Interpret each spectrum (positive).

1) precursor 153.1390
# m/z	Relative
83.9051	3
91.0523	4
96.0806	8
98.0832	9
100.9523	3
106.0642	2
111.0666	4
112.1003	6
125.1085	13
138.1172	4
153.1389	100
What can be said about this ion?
Mass differences fit C2H4 to 125.1085. Ion formula C9H17N2+; adduct and structure open. A better scan would help confirm this. RT = 6.7 min

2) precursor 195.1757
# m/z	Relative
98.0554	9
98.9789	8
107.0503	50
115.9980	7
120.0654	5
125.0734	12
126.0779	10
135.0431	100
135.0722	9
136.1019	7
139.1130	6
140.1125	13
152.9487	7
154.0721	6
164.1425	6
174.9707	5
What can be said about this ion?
Ion formula C13H23O+; adduct and structure open. A better scan would help confirm this. Some main peaks are unassigned, so the spectrum may be mixed. RT = 6.2 min

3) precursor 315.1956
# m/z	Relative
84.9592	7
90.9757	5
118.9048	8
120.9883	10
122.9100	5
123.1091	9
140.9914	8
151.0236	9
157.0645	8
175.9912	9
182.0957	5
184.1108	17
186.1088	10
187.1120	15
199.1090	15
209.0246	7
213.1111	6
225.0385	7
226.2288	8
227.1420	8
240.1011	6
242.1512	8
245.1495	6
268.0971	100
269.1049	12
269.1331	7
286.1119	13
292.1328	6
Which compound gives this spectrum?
Ion formula probably C20H27O3+. Some main peaks are unassigned, so the spectrum may be mixed. RT = 6.2 min

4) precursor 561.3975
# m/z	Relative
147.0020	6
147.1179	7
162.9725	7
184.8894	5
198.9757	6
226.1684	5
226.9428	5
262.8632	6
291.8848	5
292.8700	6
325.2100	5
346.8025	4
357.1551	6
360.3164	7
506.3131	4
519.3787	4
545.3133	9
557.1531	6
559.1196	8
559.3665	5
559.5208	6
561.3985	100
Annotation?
Ion formula probably C28H58NaO9+. A better scan would help confirm this. RT = 6.7 min

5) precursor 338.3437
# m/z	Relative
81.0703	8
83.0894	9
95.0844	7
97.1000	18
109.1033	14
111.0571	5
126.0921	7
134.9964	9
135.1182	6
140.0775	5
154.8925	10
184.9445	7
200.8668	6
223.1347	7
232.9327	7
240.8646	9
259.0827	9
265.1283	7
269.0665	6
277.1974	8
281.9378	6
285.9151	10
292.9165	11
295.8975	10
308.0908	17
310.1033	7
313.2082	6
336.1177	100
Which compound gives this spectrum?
Ion formula C22H44NO+; adduct and structure open. A better scan would help confirm this. Some main peaks are unassigned, so the spectrum may be mixed. RT = 5.8 min

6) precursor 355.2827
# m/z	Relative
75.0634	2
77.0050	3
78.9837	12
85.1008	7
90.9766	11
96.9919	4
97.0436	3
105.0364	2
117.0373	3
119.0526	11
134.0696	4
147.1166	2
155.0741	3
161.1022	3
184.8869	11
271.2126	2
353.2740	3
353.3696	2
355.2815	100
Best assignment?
Fragments with one fitting formula: 147.1166 C11H15+, 85.1008 C6H13+. RT = 6.7 min

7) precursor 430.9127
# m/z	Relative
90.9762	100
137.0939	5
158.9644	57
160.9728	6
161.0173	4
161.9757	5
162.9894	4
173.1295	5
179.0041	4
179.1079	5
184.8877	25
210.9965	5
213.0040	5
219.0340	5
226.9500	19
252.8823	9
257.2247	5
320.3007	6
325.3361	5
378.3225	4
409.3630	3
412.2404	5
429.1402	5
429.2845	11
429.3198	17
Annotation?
Likely salt cluster ion: C6H6O12Na7+. RT = 6.8 min

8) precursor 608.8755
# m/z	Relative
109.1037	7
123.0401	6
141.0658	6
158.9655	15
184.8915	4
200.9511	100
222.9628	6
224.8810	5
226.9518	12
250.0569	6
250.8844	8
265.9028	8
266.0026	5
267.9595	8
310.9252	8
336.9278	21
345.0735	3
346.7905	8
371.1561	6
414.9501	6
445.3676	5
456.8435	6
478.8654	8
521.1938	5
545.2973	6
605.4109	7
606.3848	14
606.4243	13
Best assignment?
Likely inorganic or metal-containing ion. RT = 6.8 min

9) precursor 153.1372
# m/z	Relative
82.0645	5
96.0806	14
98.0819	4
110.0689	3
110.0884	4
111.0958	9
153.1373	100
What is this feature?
Fragments with one fitting formula: 96.0806 C6H10N+, 82.0645 C5H8N+. RT = 6.6 min

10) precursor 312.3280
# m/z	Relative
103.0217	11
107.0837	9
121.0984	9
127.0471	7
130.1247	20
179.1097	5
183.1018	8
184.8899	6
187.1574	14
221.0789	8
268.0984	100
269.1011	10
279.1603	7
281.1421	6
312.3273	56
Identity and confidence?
Ion formula probably C20H42NO+. A better scan would help confirm this. Some main peaks are unassigned, so the spectrum may be mixed. RT = 6.4 min

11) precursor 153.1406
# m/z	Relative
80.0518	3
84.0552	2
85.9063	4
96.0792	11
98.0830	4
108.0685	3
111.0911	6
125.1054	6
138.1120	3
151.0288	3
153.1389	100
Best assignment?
Not annotated. RT = 6.8 min

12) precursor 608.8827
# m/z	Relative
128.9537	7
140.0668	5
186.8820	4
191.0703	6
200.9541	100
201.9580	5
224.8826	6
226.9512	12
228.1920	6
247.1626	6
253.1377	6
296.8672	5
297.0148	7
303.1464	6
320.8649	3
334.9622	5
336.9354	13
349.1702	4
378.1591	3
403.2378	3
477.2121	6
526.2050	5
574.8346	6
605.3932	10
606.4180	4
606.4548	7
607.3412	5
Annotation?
Likely inorganic or metal-containing ion. A better scan would help confirm this. RT = 6.6 min

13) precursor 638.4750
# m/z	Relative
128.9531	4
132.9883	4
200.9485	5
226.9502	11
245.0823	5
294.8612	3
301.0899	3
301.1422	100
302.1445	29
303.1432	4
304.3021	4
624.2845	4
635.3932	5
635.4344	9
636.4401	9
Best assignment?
Ion formula probably C33H69NO8P+. A better scan would help confirm this. RT = 6.5 min

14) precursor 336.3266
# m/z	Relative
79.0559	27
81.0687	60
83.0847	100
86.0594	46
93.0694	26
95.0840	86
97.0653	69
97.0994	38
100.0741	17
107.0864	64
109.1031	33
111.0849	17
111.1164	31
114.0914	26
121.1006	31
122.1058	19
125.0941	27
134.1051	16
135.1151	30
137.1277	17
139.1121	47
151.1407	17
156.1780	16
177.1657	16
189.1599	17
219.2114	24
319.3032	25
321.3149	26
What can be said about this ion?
Ion formula probably C22H42NO+. RT = 6.8 min

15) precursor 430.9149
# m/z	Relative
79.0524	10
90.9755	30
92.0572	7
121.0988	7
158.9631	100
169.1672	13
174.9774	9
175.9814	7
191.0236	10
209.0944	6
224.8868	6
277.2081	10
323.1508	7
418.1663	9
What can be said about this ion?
Likely inorganic or metal-containing ion. A better scan would help confirm this. RT = 6.3 min

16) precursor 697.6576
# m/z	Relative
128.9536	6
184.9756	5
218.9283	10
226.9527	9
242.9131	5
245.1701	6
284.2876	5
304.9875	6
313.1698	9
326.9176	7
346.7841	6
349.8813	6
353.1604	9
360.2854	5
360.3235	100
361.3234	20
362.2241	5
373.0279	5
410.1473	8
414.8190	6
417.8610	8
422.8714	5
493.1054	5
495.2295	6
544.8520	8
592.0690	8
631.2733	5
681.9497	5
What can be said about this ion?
Ion formula C44H86N2NaO2+; adduct and structure open. A better scan would help confirm this. RT = 6.5 min

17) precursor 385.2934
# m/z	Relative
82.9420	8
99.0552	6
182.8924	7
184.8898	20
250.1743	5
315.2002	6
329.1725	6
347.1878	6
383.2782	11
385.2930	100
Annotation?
Likely siloxane background ion. A better scan would help confirm this. RT = 6.7 min

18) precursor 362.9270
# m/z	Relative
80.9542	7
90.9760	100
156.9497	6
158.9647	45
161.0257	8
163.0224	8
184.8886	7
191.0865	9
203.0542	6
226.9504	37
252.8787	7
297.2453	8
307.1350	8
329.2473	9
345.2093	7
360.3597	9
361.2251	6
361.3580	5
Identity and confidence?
Likely salt cluster ion: C2H9O10SNa6+. RT = 6.7 min

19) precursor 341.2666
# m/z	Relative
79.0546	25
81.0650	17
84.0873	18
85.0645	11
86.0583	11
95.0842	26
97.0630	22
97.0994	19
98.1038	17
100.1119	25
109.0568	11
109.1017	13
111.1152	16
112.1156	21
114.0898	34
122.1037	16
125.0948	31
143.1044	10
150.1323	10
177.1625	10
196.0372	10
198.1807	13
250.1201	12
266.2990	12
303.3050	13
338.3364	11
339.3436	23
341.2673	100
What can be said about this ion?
Ion formula probably C20H37O4+. A better scan would help confirm this. Some main peaks are unassigned, so the spectrum may be mixed. RT = 6.6 min

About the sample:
Instrument: maXis
Study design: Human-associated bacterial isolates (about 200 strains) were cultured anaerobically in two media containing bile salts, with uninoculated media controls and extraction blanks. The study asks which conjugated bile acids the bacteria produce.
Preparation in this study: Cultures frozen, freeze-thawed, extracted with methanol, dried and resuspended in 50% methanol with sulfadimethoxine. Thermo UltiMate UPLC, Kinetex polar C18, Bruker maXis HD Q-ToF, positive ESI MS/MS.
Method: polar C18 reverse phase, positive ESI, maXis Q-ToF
Run type: pooled QC
Dataset: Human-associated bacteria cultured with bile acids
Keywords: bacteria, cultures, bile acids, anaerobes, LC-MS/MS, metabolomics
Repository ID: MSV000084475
